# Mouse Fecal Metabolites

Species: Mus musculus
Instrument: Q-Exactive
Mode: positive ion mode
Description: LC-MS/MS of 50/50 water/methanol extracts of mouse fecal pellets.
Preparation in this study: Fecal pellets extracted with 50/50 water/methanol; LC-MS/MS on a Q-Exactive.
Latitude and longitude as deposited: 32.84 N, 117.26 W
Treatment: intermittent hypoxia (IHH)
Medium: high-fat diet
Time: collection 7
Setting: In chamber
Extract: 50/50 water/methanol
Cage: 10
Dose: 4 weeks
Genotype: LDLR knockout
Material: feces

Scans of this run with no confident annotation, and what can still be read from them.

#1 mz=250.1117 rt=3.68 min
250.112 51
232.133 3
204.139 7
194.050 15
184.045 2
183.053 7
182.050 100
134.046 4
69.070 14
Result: Losses from the precursor: C4H8 to 194.050, C5H8 to 182.050. Fragment formulas: 194.050 C7H8N5S+, 182.050 C6H8N5S+. Tentatively N-(3-methylbut-2-enyl)-2-methylsulfanyl-7H-purin-6-amine, CSc1nc(NCC=C(C)C)c2[nH]cnc2n1 (C11H15N5S, [M+H]+). Class: Imidazopyrimidines.
Possible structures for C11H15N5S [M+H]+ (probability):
- N-(3-methylbut-2-enyl)-2-methylsulfanyl-7H-purin-6-amine, CSc1nc(NCC=C(C)C)c2[nH]cnc2n1, p=0.69
- none of these, p=0.31

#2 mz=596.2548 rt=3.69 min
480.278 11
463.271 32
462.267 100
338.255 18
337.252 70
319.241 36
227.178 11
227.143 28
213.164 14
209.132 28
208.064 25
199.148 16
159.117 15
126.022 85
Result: Peaks explained: 337.252 C24H33O+, 319.241 C24H31+, 227.143 C16H19O+, 209.132 C16H17+, 208.064 C7H14NO4S+, 126.022 C2H8NO3S+. [M+H]+ of C26H45NO10S2; a weak lead is 3-Sulfocholyltaurine, CC(CCC(=O)NCCS(=O)(=O)O)C1CCC2C3C(O)CC4CC(OS(=O)(=O)O)CCC4(C)C3CC(O)C12C or something close to it. Class: Steroids and steroid derivatives.
Possible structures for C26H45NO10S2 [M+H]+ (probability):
- 3-Sulfocholyltaurine, CC(CCC(=O)NCCS(=O)(=O)O)C1CCC2C3C(O)CC4CC(OS(=O)(=O)O)CCC4(C)C3CC(O)C12C, p=0.40
- CC(CCC(=O)NCCS(=O)(=O)O)C1CCC2C3C(OS(=O)(=O)O)CC4CC(O)CCC4(C)C3CC(O)C12C, p=0.13
- CC(CCC(=O)NCCS(=O)(=O)O)C1CCC2C3C(OS(=O)(=O)O)C(O)C4CC(O)CCC4(C)C3CCC12C, p=0.06
- none of these, p=0.41

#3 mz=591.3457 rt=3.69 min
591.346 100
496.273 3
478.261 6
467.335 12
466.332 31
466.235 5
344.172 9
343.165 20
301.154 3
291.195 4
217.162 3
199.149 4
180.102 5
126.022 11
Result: No confident formula. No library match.

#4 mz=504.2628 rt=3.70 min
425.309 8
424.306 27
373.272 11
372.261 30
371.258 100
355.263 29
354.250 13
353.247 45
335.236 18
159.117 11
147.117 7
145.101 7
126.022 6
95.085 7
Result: Losses from the precursor: SO3 to 424.306. The ion is C24H42NO8S+. This scan alone may not settle the call.

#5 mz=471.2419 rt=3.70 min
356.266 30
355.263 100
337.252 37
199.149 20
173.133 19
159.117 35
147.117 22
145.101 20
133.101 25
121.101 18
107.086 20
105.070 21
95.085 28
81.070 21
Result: Peaks explained: 159.117 C12H15+, 147.117 C11H15+, 133.101 C10H13+, 105.070 C8H9+, 95.085 C7H11+, 81.070 C6H9+. Best ion formula, uncertain: C24H39O7S+. Class: Steroids and steroid derivatives.

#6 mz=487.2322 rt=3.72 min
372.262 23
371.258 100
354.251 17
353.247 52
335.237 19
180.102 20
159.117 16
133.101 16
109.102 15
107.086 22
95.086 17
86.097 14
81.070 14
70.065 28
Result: By mass alone: 107.086 C8H11+, 95.086 C7H11+, 70.065 C4H8N+. No confident formula. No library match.

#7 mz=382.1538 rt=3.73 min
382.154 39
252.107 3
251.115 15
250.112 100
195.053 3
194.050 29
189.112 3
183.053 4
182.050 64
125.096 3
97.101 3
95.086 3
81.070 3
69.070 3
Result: Losses from the precursor: C5H8O4 to 250.112. Likely CSc1nc(NCC=C(C)C)c2ncn(C3OC(CO)C(O)C3O)c2n1 (C16H23N5O4S, [M+H]+).
Possible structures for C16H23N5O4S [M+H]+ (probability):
- CSc1nc(NCC=C(C)C)c2ncn(C3OC(CO)C(O)C3O)c2n1, p=0.74
- none of these, p=0.26

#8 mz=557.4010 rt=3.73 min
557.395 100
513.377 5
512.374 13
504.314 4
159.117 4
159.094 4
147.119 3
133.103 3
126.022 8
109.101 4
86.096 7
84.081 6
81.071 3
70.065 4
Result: By mass alone: 86.096 C5H12N+, 84.081 C5H10N+, 70.065 C4H8N+. No confident formula. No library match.

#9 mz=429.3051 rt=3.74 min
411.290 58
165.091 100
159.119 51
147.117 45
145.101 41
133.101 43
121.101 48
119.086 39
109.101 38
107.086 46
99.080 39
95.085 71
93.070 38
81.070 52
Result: By mass alone: 121.101 C9H13+, 95.085 C7H11+, 81.070 C6H9+. No confident formula. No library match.

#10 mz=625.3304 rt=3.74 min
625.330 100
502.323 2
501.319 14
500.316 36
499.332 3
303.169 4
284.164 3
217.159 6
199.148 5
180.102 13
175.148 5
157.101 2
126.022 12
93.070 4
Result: By mass alone: 157.101 C12H13+, 93.070 C7H9+. No confident formula. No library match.

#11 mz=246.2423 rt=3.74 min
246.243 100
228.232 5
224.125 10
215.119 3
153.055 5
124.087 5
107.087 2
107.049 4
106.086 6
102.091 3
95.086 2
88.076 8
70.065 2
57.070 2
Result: Losses from the precursor: H2O to 228.232. Assigned ions: 228.232 C14H30NO+, 57.070 C4H9+. The ion is C14H32NO2+.

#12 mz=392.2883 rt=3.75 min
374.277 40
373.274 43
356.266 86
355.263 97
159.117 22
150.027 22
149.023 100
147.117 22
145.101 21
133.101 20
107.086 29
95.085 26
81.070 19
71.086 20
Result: Losses from the precursor: H2O to 374.277, 2 H2O to 356.266. The ion is C24H39O4+. The selected precursor is its M+1 isotope peak.

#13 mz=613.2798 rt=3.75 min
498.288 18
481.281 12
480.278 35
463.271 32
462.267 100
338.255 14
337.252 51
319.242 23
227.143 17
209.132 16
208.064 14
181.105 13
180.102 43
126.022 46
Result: Peaks explained: 498.288 C23H48NO6S2+, 227.143 C16H19O+, 208.064 C7H14NO4S+, 180.102 C10H14NO2+, 126.022 C2H8NO3S+. [M+NH4]+ of C26H45NO10S2; a weak lead is 3-Sulfocholyltaurine, CC(CCC(=O)NCCS(=O)(=O)O)C1CCC2C3C(O)CC4CC(OS(=O)(=O)O)CCC4(C)C3CC(O)C12C or something close to it. Class: Steroids and steroid derivatives.
Possible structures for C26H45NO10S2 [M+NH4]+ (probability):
- 3-Sulfocholyltaurine, CC(CCC(=O)NCCS(=O)(=O)O)C1CCC2C3C(O)CC4CC(OS(=O)(=O)O)CCC4(C)C3CC(O)C12C, p=0.28
- CC(CCC(=O)NCCS(=O)(=O)O)C1CCC2C3C(OS(=O)(=O)O)CC4CC(O)CCC4(C)C3CC(O)C12C, p=0.14
- CC(CCC(=O)NCCS(=O)(=O)O)C1CCC2C3C(O)CC4CC(O)CCC4(C)C3CC(OS(=O)(=O)O)C12C (in silico), p=0.03
- none of these, p=0.55

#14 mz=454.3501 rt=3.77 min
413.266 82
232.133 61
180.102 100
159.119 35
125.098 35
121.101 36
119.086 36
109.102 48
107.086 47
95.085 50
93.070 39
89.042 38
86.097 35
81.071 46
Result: Assigned ions: 232.133 C14H18NO2+, 180.102 C10H14NO2+. Best ion formula, uncertain: C26H48NO5+.

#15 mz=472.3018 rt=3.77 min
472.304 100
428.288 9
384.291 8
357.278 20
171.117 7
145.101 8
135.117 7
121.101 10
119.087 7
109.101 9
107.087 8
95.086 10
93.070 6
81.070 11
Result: By mass alone: 121.101 C9H13+, 95.086 C7H11+, 81.070 C6H9+. No confident formula. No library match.

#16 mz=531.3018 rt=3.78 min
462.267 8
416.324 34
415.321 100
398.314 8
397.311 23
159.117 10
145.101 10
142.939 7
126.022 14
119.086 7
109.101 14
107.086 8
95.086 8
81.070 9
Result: Ion C27H47O8S+, likely [M+H]+ of C27H46O8S; structure open. This scan alone may not settle the call.

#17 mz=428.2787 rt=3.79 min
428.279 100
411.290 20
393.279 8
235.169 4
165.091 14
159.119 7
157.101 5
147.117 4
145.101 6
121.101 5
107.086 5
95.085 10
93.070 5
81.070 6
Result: Best ion formula, uncertain: C26H38NO4+. Another ion of the same compound would help confirm this.

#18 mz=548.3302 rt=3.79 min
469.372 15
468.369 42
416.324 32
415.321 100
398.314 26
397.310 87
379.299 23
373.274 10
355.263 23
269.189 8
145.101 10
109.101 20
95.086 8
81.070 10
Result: Peaks explained: 468.369 C27H50NO5+, 415.321 C24H47O3S+, 397.310 C24H45O2S+, 355.263 C24H35O2+, 109.101 C8H13+, 81.070 C6H9+. Best ion formula, uncertain: C27H50NO8S+.

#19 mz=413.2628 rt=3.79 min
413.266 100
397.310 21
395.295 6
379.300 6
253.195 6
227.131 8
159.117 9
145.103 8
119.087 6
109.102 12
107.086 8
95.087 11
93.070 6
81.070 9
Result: Fragment formulas: 109.102 C8H13+, 95.087 C7H11+. Ion C24H38NaO4+, likely [M+Na]+ of C24H38O4; structure open. Class: Steroids and steroid derivatives.
Possible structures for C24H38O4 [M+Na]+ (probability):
- Apocholic acid, CC(CCC(=O)O)C1CCC2=C3CCC4CC(O)CCC4(C)C3CC(O)C21C, p=0.18
- CC(CCC(=O)O)C1CCC2C3CC(=O)C4CC(O)CCC4(C)C3CCC12C, p=0.10
- 3a,7k-chenodeoxy-cholic-acid, CC(CCC(=O)O)C1CCC2C3C(=O)CC4CC(O)CCC4(C)C3CCC12C, p=0.08
- 3beta-Hydroxy-11-oxo-5beta-cholan-24-oic Acid, CC(CCC(=O)O)C1CCC2C3CCC4CC(O)CCC4(C)C3C(=O)CC12C, p=0.03
- none of these, p=0.61

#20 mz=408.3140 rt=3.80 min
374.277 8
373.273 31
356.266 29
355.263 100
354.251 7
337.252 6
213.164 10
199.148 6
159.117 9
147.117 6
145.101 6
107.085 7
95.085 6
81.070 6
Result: Fragments: 373.273 C24H37O3+, 355.263 C24H35O2+, 213.164 C16H21+, 159.117 C12H15+. [M+NH4]+ of C24H38O4; a weak lead is 7alpha-hydroxy-3-oxo-5beta-cholan-24-oate, CC(CCC(=O)O)C1CCC2C3C(O)CC4CC(=O)CCC4(C)C3CCC12C or something close to it. Class: Steroids and steroid derivatives.
Possible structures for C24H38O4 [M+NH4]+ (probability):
- Apocholic acid, CC(CCC(=O)O)C1CCC2=C3CCC4CC(O)CCC4(C)C3CC(O)C21C, p=0.30
- 7alpha-hydroxy-3-oxo-5beta-cholan-24-oate, CC(CCC(=O)O)C1CCC2C3C(O)CC4CC(=O)CCC4(C)C3CCC12C, p=0.12
- none of these, p=0.58

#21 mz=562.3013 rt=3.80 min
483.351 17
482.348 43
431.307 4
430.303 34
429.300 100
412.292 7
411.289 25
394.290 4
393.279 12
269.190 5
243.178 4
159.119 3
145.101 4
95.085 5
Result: Losses from the precursor: SO3 to 482.348. Fragment formulas: 482.348 C27H48NO6+, 429.300 C24H45O4S+. Best ion formula, uncertain: C27H48NO9S+.

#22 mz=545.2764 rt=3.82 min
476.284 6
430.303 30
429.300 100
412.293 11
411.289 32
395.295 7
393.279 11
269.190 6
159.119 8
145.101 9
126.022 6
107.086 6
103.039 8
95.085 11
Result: Main product ions: 429.300 C24H45O4S+, 411.289 C24H43O3S+, 393.279 C24H41O2S+, 95.085 C7H11+. Best ion formula, uncertain: C27H45O9S+. Class: Steroids and steroid derivatives.

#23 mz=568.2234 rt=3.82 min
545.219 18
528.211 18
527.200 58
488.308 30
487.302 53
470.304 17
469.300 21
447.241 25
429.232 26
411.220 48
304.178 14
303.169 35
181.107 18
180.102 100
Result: No confident formula. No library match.

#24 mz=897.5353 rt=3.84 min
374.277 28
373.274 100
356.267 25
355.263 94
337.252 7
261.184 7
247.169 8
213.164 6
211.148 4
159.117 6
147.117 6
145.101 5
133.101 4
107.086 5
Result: Best ion formula, uncertain: C48H78N2NaO12+. Another ion of the same compound would help confirm this.

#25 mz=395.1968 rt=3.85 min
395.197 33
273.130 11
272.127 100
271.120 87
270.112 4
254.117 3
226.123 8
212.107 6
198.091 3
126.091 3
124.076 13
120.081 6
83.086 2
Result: Best ion formula, uncertain: C23H27N2O4+.

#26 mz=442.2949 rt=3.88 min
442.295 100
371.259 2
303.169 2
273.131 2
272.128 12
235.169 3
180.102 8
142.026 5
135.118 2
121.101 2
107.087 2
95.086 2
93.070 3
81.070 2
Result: By mass alone: 121.101 C9H13+, 95.086 C7H11+, 93.070 C7H9+. Candidate ion formulas, none certain: C27H40NO4+ 0.45. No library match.

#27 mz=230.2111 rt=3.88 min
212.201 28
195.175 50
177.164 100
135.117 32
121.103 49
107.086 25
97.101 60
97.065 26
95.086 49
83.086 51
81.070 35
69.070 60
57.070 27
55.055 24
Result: Losses from the precursor: H2O to 212.201, H2O + NH3 to 195.175. Fragments: 177.164 C13H21+, 69.070 C5H9+. Ion C13H28NO2+, likely [M+H]+ of C13H27NO2; structure open. Class: Fatty Acyls.
Possible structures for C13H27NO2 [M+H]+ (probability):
- NC(=O)CCCCCCCCCCCCO (in silico), p=0.07
- 13-amino-tridecanoic acid, NCCCCCCCCCCCCC(=O)O, p=0.05
- 12-aminotridecanoic acid, CC(N)CCCCCCCCCCC(=O)O, p=0.05
- none of these, p=0.83

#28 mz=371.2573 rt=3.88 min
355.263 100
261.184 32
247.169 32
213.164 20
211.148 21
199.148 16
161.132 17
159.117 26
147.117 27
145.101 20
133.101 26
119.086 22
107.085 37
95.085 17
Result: Fragments: 261.184 C17H25O2+, 247.169 C16H23O2+, 147.117 C11H15+, 107.085 C8H11+. The ion is C24H35O3+.

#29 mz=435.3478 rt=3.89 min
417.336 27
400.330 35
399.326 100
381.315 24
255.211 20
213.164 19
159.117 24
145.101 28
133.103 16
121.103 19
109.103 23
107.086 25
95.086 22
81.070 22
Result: Losses from the precursor: H2O to 417.336, 2 H2O to 399.326, 3 H2O to 381.315. Main product ions: 399.326 C27H43O2+, 145.101 C11H13+. Likely Latimerol, CC(CCCC(CO)CO)C1CCC2C3C(O)CC4CC(O)CCC4(C)C3CC(O)C12C or a close isomer (C27H48O5, [M+H-H2O]+). Class: Steroids and steroid derivatives.
